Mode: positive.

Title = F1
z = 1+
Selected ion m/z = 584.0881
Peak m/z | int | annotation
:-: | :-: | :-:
97.0284 | 9999 | C5H5O2+
405.0084 | 1691 | C9H15N2O12P2+
228.8841 | 1550 | 
304.3011 | 864 | 
134.0607 | 695 | C8H8NO+
513.1411 | 612 | 
467.3168 | 553 | 
382.4289 | 546 | 
564.2079 | 529 | 
117.1582 | 493 | 
82.9670 | 448 | 
Assignment: [M+NH4]+ of C15H24N2O17P2; a weak lead is Uridine diphosphate glucose, O=c1nc(O)ccn1C1OC(COP(=O)(O)OP(=O)(O)OC2OC(CO)C(O)C(O)C2O)C(O)C1O or something close to it. Likely class: Pyrimidine nucleotides. Eluted at 623 s. CE 40.
Structure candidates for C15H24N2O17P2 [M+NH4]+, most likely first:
Uridine diphosphate glucose, O=c1nc(O)ccn1C1OC(COP(=O)(O)OP(=O)(O)OC2OC(CO)C(O)C(O)C2O)C(O)C1O (0.53)
O=c1ccn(C2OC(COP(=O)(O)OP(=O)(O)OC3OC(C(O)CO)C(O)C3O)C(O)C2O)c(=O)[nH]1 (0.11)
O=c1ccn(C2OC(COP(=O)(OC3OC(CO)C(O)C(O)C3O)OP(=O)(O)O)C(O)C2O)c(=O)[nH]1 (0.05)
O=c1ccn(C2OC(COP(=O)(O)OP(=O)(O)OCC3(O)OC(CO)C(O)C3O)C(O)C2O)c(=O)[nH]1 (0.04)
O=c1ccn(C2OC(COP(=O)(O)OP(=O)(O)OC3C(O)C(O)C(O)C(O)C3O)C(O)C2O)c(=O)[nH]1 (0.04)
none of these (0.23)

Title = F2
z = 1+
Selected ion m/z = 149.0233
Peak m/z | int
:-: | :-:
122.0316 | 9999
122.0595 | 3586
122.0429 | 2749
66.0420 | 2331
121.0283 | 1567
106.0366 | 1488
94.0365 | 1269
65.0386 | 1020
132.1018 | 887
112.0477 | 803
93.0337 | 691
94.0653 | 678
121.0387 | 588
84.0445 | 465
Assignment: Ion formula probably C8H5O3+. Some main peaks are unassigned, so the spectrum may be mixed. Eluted at 623 s. CE 40.

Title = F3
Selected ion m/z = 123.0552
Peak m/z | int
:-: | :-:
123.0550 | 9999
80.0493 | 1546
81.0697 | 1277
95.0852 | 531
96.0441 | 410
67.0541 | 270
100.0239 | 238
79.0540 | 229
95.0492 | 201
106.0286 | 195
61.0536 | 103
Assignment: Tentatively Nicotinamide, NC(=O)c1cccnc1 (C6H6N2O, [M+H]+). The spectrum may be mixed. Eluted at 622 s. CE 40.

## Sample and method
Instrument: Thermo Q Exactive HF-X Orbitrap
Method: data-dependent MS/MS, positive mode
Run type: pooled QC
Sample: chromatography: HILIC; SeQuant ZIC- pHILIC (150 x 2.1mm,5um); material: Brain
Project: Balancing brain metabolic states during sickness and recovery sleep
